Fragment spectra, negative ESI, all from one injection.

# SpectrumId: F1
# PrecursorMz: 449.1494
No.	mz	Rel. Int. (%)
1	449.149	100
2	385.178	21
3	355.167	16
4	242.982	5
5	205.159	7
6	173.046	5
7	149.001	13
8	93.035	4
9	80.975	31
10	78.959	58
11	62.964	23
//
Tentative composition C19H31O8P2-. (p = 0.70). CE 27.5.
Peak formulas, by exact mass: m/z 78.959 O3P- | m/z 80.975 H2O3P- | m/z 93.035 C6H5O- | m/z 149.001 C4H6O4P- | m/z 173.046 C7H9O5- | m/z 205.159 C14H21O- | m/z 449.149 C19H31O8P2- (precursor)

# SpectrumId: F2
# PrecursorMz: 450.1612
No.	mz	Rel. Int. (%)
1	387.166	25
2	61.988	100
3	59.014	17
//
Small ions: 59.014 C2H3O2-. CE 27.5.

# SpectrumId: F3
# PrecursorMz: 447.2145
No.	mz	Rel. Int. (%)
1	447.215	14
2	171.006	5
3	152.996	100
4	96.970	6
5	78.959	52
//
Likely the lipid LPA 18:3;O (C21H37O8P, [M-H]-). (p = 0.80). CE 27.5.
Peak formulas, by exact mass: m/z 78.959 O3P- | m/z 96.970 H2O4P- | m/z 152.996 C3H6O5P- | m/z 171.006 C3H8O6P- | m/z 447.215 C21H36O8P- (precursor)

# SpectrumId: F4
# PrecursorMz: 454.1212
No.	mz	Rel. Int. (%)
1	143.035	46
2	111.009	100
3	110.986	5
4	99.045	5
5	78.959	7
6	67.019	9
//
Small ions: 111.009 C5H3O3-, 67.019 C4H3O-. Candidate ion formulas, none certain: C27H21NO4P- (87% of fragment height). CE 27.5.

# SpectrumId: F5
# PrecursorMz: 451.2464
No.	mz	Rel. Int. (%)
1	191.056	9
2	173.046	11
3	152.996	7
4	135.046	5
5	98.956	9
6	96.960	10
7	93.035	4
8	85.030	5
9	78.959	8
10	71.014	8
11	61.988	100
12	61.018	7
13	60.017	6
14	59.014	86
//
Small ions: 85.030 C4H5O2-, 71.014 C3H3O2-, 59.014 C2H3O2-. CE 27.5.

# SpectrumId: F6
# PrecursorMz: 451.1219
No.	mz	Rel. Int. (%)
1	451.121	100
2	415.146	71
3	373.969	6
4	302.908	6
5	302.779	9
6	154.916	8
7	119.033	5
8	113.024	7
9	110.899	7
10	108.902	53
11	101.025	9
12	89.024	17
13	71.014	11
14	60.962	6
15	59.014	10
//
Neutral losses: HCl to 415.146. Small ions: 113.024 C5H5O3-, 101.025 C4H5O3-, 89.024 C3H5O3-, 71.014 C3H3O2-, 59.014 C2H3O2-. Often a marker: 89.024 (lactate); isomers are possible. CE 27.5.

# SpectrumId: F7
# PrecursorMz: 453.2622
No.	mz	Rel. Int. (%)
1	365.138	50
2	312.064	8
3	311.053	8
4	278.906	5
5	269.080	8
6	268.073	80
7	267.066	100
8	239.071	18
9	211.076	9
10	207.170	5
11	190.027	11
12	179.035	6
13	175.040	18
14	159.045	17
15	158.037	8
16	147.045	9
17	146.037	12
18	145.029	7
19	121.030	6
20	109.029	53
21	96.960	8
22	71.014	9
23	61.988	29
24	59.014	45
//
Small ions: 109.029 C6H5O2-, 71.014 C3H3O2-, 59.014 C2H3O2-. CE 27.5.

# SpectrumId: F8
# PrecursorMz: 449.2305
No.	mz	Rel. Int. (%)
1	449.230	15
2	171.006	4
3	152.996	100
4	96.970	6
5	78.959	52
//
A weak lead: LPA 18:2;O, C21H39O8P, [M-H]-. (p = 0.94). CE 27.5.
Peak formulas, by exact mass: m/z 78.959 O3P- | m/z 96.970 H2O4P- | m/z 152.996 C3H6O5P- | m/z 171.006 C3H8O6P- | m/z 449.230 C21H38O8P- (precursor)

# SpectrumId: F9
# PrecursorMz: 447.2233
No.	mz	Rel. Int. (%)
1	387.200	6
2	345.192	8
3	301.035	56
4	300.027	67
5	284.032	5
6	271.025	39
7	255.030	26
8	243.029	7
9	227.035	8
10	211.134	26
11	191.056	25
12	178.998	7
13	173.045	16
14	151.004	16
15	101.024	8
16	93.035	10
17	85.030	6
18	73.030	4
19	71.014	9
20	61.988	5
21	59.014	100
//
Composition C21H35O10-; not identified further. CE 27.5.

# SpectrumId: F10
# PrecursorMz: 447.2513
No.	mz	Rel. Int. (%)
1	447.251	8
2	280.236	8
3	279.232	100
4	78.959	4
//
Composition C22H40O7P-; not identified further. CE 27.5.

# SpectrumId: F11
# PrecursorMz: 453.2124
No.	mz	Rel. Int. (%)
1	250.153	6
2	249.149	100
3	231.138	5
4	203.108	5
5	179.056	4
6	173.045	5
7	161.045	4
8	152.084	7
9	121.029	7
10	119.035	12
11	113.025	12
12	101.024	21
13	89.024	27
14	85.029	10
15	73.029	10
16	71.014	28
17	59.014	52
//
Likely formula C23H34O9 ([M-H]-, ion C23H33O9-). (p = 0.75). CE 27.5.
Peak formulas, by exact mass: m/z 59.014 C2H3O2- | m/z 71.014 C3H3O2- | m/z 73.029 C3H5O2- | m/z 85.029 C4H5O2- | m/z 89.024 C3H5O3- | m/z 101.024 C4H5O3- | m/z 113.025 C5H5O3- | m/z 119.035 C4H7O4- | m/z 121.029 C7H5O2- | m/z 161.045 C6H9O5- | m/z 173.045 C7H9O5- | m/z 179.056 C6H11O6- | m/z 203.108 C13H15O2-

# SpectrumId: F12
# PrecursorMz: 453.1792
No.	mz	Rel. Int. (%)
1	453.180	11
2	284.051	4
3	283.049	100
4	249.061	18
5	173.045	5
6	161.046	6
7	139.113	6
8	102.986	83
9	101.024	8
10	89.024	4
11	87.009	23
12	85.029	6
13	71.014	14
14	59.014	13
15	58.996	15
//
Small ions: 139.113 C9H15O-, 101.024 C4H5O3-, 87.009 C3H3O3-, 85.029 C4H5O2-, 71.014 C3H3O2-, 59.014 C2H3O2-. CE 27.5.

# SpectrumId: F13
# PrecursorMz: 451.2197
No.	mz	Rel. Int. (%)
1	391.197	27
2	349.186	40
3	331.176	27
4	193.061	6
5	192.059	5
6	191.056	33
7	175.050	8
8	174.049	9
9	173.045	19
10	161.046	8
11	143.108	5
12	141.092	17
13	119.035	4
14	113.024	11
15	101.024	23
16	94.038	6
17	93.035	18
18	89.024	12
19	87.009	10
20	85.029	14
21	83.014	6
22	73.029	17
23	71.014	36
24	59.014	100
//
Tentative composition C20H35O11-. (p = 0.76). CE 27.5.
Peak formulas, by exact mass: m/z 59.014 C2H3O2- | m/z 71.014 C3H3O2- | m/z 73.029 C3H5O2- | m/z 83.014 C4H3O2- | m/z 85.029 C4H5O2- | m/z 87.009 C3H3O3- | m/z 89.024 C3H5O3- | m/z 93.035 C6H5O- | m/z 101.024 C4H5O3- | m/z 113.024 C5H5O3- | m/z 119.035 C4H7O4- | m/z 141.092 C8H13O2- | m/z 143.108 C8H15O2- | m/z 161.046 C6H9O5- | m/z 173.045 C7H9O5- | m/z 191.056 C7H11O6- | m/z 391.197 C18H31O9- (C2H4O2 lost)

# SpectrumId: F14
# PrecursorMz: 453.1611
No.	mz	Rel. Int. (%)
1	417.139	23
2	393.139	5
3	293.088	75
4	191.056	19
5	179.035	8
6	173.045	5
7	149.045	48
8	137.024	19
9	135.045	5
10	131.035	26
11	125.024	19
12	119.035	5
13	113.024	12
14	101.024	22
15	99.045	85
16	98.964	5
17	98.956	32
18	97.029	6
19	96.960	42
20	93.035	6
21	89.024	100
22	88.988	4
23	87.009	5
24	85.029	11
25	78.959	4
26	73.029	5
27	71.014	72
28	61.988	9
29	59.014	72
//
Tentative composition C18H29O13-. (p = 0.85). CE 27.5.
Peak formulas, by exact mass: m/z 59.014 C2H3O2- | m/z 71.014 C3H3O2- | m/z 73.029 C3H5O2- | m/z 85.029 C4H5O2- | m/z 87.009 C3H3O3- | m/z 88.988 C2HO4- | m/z 89.024 C3H5O3- | m/z 93.035 C6H5O- | m/z 97.029 C5H5O2- | m/z 99.045 C5H7O2- | m/z 101.024 C4H5O3- | m/z 113.024 C5H5O3- | m/z 119.035 C4H7O4- | m/z 125.024 C6H5O3- | m/z 131.035 C5H7O4- | m/z 135.045 C8H7O2- | m/z 137.024 C7H5O3- | m/z 149.045 C5H9O5- | m/z 173.045 C7H9O5- | m/z 179.035 C9H7O4- | m/z 191.056 C7H11O6- | m/z 293.088 C11H17O9-
Possible structures for C16H26O11 [M+CH3COO]- (probability): 1-(3-Methyl-2-butenoyl)-6-apiosylglucose, CC(C)=CC(=O)OC1OC(COC2OCC(O)(CO)C2O)C(O)C(O)C1O, p=10% | none of these, p=90%

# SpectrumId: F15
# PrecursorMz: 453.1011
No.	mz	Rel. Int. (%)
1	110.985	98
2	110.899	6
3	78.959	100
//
Likely formula C13H27O15P ([M-H]-, ion C13H26O15P-). (p = 0.79). CE 27.5.
Peak formulas, by exact mass: m/z 78.959 O3P- | m/z 110.985 CH4O4P-

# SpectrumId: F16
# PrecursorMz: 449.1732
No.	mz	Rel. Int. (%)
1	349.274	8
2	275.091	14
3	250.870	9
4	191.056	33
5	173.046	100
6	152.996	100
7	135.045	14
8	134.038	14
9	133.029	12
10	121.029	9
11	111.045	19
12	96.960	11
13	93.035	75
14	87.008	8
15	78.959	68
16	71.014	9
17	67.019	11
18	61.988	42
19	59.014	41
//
Small ions: 111.045 C6H7O2-, 93.035 C6H5O-, 71.014 C3H3O2-, 59.014 C2H3O2-. Often a marker: 93.035 (phenolate); isomers are possible. CE 27.5.

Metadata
Organism listed for the study: Calystegia hederacea
Acquired on: Q Exactive
Project: Reference metabolome of Calystegia hederacea, several tissues, redundant spectra removed
